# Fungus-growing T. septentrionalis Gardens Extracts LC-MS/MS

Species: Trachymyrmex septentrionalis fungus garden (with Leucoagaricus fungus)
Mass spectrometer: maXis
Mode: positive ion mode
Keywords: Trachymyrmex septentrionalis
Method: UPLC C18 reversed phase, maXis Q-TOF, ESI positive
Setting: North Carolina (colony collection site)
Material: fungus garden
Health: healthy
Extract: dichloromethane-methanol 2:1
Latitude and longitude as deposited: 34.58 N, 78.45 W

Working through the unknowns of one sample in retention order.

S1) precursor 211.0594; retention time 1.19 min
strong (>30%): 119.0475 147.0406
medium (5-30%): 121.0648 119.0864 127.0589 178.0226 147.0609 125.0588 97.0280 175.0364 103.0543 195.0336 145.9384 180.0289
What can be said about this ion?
Ion formula probably C10H11O5+. Much of the strong signal is not assigned to this ion.

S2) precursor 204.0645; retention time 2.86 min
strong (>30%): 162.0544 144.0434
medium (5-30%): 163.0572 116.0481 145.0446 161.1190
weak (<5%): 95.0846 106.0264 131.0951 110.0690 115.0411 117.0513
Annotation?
Ion formula probably C11H10NO3+. This spectrum alone may not be enough to confirm it.
Assigned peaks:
  144.0434 C9H6NO+ (C2H4O2 lost)
  162.0544 C9H8NO2+ (C2H2O lost)

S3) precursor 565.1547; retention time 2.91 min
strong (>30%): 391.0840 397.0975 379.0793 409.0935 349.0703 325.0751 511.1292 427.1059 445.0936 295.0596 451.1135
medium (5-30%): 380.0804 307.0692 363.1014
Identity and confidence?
No confident formula. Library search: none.

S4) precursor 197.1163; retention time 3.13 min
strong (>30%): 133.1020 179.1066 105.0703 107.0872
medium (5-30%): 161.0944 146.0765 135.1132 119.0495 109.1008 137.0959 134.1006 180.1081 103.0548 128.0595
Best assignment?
Likely Loliolide, CC1(C)CC(O)CC2(C)OC(=O)C=C12 (C11H16O3, [M+H]+).
Structure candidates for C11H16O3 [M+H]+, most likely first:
  Loliolide, CC1(C)CC(O)CC2(C)OC(=O)C=C12, p=0.83
  something else, p=0.17
Assigned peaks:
  103.0548 C8H7+ (C3H10O3 lost)
  105.0703 C8H9+ (C3H8O3 lost)
  109.1008 C8H13+ (C3H4O3 lost)
  119.0495 C8H7O+ (C3H10O2 lost)
  133.1020 C10H13+ (CH2O2 + H2O lost)
  137.0959 C9H13O+ (C2H4O2 lost)
  179.1066 C11H15O2+ (H2O lost)

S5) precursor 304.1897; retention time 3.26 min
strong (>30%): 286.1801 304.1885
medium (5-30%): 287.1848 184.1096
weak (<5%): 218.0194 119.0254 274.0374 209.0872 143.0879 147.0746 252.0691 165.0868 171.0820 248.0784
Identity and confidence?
Ion formula probably C18H26NO3+.
Assigned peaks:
  286.1801 C18H24NO2+ (H2O lost)
  304.1885 C18H26NO3+ (precursor)

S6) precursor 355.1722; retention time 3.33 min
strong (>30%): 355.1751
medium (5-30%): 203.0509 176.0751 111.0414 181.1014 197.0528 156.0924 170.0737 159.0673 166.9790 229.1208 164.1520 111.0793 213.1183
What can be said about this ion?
No confident formula. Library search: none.

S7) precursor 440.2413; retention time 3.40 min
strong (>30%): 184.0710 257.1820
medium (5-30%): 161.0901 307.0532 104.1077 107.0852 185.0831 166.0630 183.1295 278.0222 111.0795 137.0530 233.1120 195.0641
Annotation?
Small ions: 107.0852 C8H11+, 104.1077 C5H14NO+. No confident formula. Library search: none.

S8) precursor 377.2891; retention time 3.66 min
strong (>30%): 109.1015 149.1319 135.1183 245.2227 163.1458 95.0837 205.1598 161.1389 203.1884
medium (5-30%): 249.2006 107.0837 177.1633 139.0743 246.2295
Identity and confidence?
Small ions: 161.1389 C6H17N4O+, 109.1015 C8H13+. No confident formula. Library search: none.

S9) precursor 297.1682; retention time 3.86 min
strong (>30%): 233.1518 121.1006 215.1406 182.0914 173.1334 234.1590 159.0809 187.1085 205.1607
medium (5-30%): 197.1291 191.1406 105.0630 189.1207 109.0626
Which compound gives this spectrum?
Ion formula probably C16H25O5+. Much of the strong signal is not assigned to this ion.

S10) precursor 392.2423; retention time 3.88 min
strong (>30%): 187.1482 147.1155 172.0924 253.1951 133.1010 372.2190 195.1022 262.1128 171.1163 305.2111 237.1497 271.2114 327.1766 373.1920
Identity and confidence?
Ion formula probably C22H34NO5+.

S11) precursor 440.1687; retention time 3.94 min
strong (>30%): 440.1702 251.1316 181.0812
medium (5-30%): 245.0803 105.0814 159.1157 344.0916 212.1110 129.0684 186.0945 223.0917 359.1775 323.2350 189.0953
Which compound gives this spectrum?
Composition C22H27NNaO7+; not identified further. This ion alone may not settle the call.

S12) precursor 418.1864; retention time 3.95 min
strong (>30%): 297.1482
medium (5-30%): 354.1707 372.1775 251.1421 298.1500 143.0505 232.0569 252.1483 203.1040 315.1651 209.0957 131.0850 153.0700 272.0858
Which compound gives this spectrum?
C22H28NO7+; most likely C22H27NO7 as [M+H]+. No structure assigned.
Assigned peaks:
  131.0850 C10H11+
  143.0505 C10H7O+
  153.0700 C12H9+
  209.0957 C15H13O+
  251.1421 C18H19O+ (C4H9NO6 lost)
  297.1482 C19H21O3+ (C3H7NO4 lost)
  354.1707 C21H24NO4+ (CH2O2 + H2O lost)

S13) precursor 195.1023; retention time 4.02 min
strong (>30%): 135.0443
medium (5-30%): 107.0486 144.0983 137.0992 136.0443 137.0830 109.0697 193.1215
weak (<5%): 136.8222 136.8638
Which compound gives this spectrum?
Tentative formulas, best first: C11H15O3+ (37% of fragment height). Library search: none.

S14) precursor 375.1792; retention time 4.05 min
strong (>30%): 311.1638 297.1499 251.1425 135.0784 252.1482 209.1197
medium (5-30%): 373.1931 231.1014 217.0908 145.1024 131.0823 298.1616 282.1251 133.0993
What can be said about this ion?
Composition C21H27O6+; not identified further.

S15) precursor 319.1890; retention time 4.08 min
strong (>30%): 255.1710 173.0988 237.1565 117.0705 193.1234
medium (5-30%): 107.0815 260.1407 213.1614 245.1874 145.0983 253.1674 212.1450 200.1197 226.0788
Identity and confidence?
Ion formula probably C19H27O4+. This spectrum alone may not be enough to confirm it. Much of the strong signal is not assigned to this ion.

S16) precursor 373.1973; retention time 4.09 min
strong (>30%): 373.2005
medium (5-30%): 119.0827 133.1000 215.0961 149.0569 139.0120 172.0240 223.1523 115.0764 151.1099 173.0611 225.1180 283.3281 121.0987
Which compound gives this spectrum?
Ion formula probably C20H30NaO5+.

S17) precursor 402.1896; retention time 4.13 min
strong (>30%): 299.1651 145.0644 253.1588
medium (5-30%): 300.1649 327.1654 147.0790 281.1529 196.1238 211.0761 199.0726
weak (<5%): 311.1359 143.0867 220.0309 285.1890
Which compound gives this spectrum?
C22H28NO6+; most likely C22H27NO6 as [M+H]+. No structure assigned.
Assigned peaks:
  143.0867 C11H11+
  145.0644 C10H9O+
  211.0761 C14H11O2+ (C8H17NO4 lost)
  253.1588 C18H21O+ (C4H7NO5 lost)
  281.1529 C19H21O2+ (C3H7NO4 lost)
  299.1651 C19H23O3+ (C3H5NO3 lost)
  327.1654 C16H25NO6+•

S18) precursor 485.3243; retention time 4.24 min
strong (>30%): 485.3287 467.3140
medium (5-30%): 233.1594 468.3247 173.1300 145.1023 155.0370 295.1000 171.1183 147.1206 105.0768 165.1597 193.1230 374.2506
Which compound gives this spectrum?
Mass differences fit H2O to 467.3140. Small ions: 145.1023 C11H13+. No confident formula. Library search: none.

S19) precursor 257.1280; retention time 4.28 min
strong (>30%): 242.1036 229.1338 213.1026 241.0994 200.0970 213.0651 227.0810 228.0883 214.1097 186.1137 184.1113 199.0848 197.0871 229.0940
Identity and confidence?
Ion formula probably C15H17N2O2+.
Assigned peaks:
  184.1113 C13H14N+ (C2H3NO2 lost)
  213.0651 C12H9N2O2+ (C3H8 lost)
  213.1026 C13H13N2O+ (C2H4O lost)
  214.1097 C13H14N2O+•
  227.0810 C13H11N2O2+ (C2H6 lost)
  228.0883 C13H12N2O2+•
  229.1338 C14H17N2O+ (CO lost)
  242.1036 C14H14N2O2+•

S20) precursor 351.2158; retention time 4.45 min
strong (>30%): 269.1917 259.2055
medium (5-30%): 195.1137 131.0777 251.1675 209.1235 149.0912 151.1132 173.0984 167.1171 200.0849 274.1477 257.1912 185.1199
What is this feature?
C20H31O5+; most likely C20H30O5 as [M+H]+. No structure assigned. Much of the strong signal is not assigned to this ion.

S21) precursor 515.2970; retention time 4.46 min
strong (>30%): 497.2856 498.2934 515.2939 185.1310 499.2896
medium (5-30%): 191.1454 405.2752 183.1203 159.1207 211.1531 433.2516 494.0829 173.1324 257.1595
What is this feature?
Mass differences fit H2O to 497.2856. Small ions: 173.1324 C13H17+. No confident formula. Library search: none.

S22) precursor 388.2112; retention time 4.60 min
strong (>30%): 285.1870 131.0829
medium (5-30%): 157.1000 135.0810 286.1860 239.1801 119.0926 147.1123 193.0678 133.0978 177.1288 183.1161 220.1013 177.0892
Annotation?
Composition C22H30NO5+; not identified further.

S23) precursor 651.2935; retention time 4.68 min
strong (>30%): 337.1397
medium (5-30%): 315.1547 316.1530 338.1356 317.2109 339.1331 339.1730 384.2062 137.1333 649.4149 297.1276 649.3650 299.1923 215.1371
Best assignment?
Ion formula probably C38H44NaO8+. This ion alone may not settle the call.
Assigned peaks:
  137.1333 C10H17+
  315.1547 C17H24NaO4+
  316.1530 C15H24O7+•
  337.1397 C19H22NaO4+
  339.1331 C22H20NaO2+

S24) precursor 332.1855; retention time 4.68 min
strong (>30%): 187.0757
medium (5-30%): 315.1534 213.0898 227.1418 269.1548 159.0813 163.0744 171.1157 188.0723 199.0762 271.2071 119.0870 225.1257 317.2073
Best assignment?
Ion formula probably C19H26NO4+.
Assigned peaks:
  159.0813 C11H11O+ (C8H15NO3 lost)
  163.0744 C10H11O2+ (C9H15NO2 lost)
  171.1157 C13H15+ (C6H11NO4 lost)
  187.0757 C12H11O2+ (C7H15NO2 lost)
  188.0723 C11H10NO2+ (C8H16O2 lost)
  199.0762 C13H11O2+ (C6H15NO2 lost)
  213.0898 C14H13O2+ (C5H13NO2 lost)
  227.1418 C16H19O+ (C3H7NO3 lost)
  269.1548 C18H21O2+ (CH5NO2 lost)

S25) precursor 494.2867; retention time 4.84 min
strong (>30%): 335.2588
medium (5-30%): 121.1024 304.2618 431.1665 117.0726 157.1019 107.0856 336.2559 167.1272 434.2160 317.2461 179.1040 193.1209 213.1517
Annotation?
Small ions: 157.1019 C12H13+, 121.1024 C9H13+, 107.0856 C8H11+. No confident formula. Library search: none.

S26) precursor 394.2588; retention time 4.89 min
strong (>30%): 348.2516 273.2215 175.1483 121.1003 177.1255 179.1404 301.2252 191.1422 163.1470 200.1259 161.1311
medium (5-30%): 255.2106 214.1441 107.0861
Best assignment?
C22H36NO5+; most likely C22H35NO5 as [M+H]+. No structure assigned.
Assigned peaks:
  107.0861 C8H11+
  121.1003 C9H13+
  163.1470 C12H19+
  175.1483 C13H19+
  191.1422 C13H19O+
  214.1441 C11H20NO3+ (C11H16O2 lost)
  255.2106 C19H27+ (C3H9NO5 lost)
  273.2215 C19H29O+ (C3H7NO4 lost)
  348.2516 C21H34NO3+ (CH2O2 lost)

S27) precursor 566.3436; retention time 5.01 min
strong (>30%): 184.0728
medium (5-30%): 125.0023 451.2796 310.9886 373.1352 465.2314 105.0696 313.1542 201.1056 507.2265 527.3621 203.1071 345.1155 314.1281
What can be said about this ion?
Ion formula probably C27H53NO9P+.
Assigned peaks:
  105.0696 C8H9+
  184.0728 C5H15NO4P+
  203.1071 C13H15O2+
  313.1542 C15H23NO6+•
  451.2796 C22H44O7P+ (C5H9NO2 lost)

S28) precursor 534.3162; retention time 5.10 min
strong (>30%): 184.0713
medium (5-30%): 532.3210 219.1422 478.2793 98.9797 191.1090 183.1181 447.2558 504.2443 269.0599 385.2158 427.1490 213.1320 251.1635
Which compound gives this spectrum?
Ion formula probably C26H49NO8P+.

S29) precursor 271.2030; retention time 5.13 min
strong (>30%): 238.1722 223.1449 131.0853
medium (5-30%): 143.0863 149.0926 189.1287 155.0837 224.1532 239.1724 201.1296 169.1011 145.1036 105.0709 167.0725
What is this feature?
Composition C19H27O+; not identified further. Possibly formed in the source.
